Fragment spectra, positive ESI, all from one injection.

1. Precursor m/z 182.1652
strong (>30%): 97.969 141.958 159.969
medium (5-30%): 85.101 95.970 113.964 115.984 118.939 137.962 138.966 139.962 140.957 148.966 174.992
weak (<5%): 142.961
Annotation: Best ion formula, uncertain: C10H20N3+. This ion alone may not settle the call. Much of the strong signal is not assigned to this ion. Retention time: 4.2 min.

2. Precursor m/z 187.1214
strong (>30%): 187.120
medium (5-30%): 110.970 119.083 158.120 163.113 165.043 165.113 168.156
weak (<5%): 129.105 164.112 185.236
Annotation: The ion is C10H16N2Na+. This ion alone may not settle the call. Retention time: 4.2 min.

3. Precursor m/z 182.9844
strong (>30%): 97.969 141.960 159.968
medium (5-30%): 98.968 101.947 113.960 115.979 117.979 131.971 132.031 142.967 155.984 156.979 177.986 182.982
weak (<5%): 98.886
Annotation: Likely inorganic or metal-containing ion. Retention time: 4.2 min.

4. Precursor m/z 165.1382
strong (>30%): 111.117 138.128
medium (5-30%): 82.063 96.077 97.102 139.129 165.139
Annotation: Fragments: 138.128 C9H16N+, 111.117 C8H15+. Likely formula C10H16N2 ([M+H]+, ion C10H17N2+). Retention time: 4.2 min.
Possible structures for C10H16N2 [M+H]+ (probability): 2,5-diisocyano-2,4-dimethylhexane, [C-]#[N+]C(C)C(C)CC(C)(C)[N+]#[C-] 0.08 | 2,5-diisocyano-2,5-dimethylhexane, [C-]#[N+]C(C)(C)CCC(C)(C)[N+]#[C-] 0.05 | none of these 0.87

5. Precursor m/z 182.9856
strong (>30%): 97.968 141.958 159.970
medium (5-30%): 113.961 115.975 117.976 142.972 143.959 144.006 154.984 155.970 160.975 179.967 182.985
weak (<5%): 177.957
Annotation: Likely inorganic or metal-containing ion. Retention time: 4.2 min.

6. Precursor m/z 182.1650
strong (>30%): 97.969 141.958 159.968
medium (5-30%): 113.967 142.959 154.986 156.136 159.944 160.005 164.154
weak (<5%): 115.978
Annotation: Best ion formula, uncertain: C10H20N3+. This ion alone may not settle the call. Much of the strong signal is not assigned to this ion. Retention time: 4.2 min.

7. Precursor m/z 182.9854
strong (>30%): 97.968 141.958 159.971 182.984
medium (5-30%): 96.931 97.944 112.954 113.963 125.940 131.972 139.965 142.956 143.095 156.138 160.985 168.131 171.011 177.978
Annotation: Likely inorganic or metal-containing ion. Retention time: 4.2 min.

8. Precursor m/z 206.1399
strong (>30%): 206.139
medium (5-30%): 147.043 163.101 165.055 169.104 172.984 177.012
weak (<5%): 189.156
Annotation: Best ion formula, uncertain: C9H20NO4+. A better scan would help confirm this. Retention time: 4.3 min.

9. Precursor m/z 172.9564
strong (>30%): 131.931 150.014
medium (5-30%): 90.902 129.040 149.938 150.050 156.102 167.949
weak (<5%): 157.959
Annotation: Likely inorganic or metal-containing ion. Retention time: 4.4 min.

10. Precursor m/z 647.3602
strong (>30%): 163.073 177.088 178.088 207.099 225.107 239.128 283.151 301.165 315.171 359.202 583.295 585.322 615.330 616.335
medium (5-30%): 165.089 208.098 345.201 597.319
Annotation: Mass differences fit CH4O to 615.330. [M+H]+ of C24H46N12O9; best candidate, uncertain: COCN(COC)c1nc(NCOCNc2nc(N(COC)COC)nc(N(COC)COC)n2)nc(N(COC)COC)n1. A better scan would help confirm this. Retention time: 4.4 min.
Possible structures for C24H46N12O9 [M+H]+ (probability): COCN(COC)c1nc(NCOCNc2nc(N(COC)COC)nc(N(COC)COC)n2)nc(N(COC)COC)n1 0.50 | none of these 0.50

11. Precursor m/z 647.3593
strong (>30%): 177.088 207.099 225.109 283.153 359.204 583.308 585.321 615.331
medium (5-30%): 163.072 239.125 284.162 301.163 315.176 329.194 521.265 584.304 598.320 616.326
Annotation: Mass differences fit CH4O to 615.331. Likely formula C24H46N12O9 ([M+H]+, ion C24H47N12O9+). A better scan would help confirm this. Retention time: 4.4 min.
Possible structures for C24H46N12O9 [M+H]+ (probability): COCN(COC)c1nc(NCOCNc2nc(N(COC)COC)nc(N(COC)COC)n2)nc(N(COC)COC)n1 0.45 | none of these 0.55

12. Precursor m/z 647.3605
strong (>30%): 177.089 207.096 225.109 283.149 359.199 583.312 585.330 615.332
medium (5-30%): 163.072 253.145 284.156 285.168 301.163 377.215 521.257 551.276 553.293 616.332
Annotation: Mass differences fit CH4O to 615.332. [M+H]+ of C24H46N12O9; best candidate, uncertain: COCN(COC)c1nc(NCOCNc2nc(N(COC)COC)nc(N(COC)COC)n2)nc(N(COC)COC)n1. A better scan would help confirm this. Retention time: 4.4 min.
Possible structures for C24H46N12O9 [M+H]+ (probability): COCN(COC)c1nc(NCOCNc2nc(N(COC)COC)nc(N(COC)COC)n2)nc(N(COC)COC)n1 0.52 | none of these 0.48

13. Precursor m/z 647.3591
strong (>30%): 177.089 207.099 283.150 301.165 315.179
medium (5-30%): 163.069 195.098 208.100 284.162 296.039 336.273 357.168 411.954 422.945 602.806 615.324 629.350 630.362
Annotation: Mass differences fit H2O to 629.350. [M+H]+ of C24H46N12O9; best candidate, uncertain: COCN(COC)c1nc(NCOCNc2nc(N(COC)COC)nc(N(COC)COC)n2)nc(N(COC)COC)n1. A better scan would help confirm this. Retention time: 4.5 min.
Possible structures for C24H46N12O9 [M+H]+ (probability): COCN(COC)c1nc(NCOCNc2nc(N(COC)COC)nc(N(COC)COC)n2)nc(N(COC)COC)n1 0.52 | none of these 0.48

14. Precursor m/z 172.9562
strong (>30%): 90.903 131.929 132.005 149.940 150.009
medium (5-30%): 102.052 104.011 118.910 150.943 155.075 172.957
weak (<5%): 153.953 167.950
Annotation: Likely inorganic or metal-containing ion. Retention time: 4.5 min.

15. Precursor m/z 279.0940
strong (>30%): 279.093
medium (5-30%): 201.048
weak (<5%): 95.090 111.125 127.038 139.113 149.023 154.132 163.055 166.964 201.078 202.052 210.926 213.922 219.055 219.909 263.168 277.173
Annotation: Mass differences fit C6H6 to 201.048. [M+H]+ of C18H15OP; best candidate, uncertain: Triphenylphosphine oxide, O=P(c1ccccc1)(c1ccccc1)c1ccccc1. Retention time: 4.5 min.

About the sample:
Sample origin: Homo sapiens
Instrument: maXis
This injection: clinical group: severe dental caries; material: saliva; method: C18 reverse phase, ESI positive, maXis; dentition stage: Primary; extract: methanol-water (4:1)
Title: Children Saliva
Keywords: Saliva Childhood Caries Health
Accession: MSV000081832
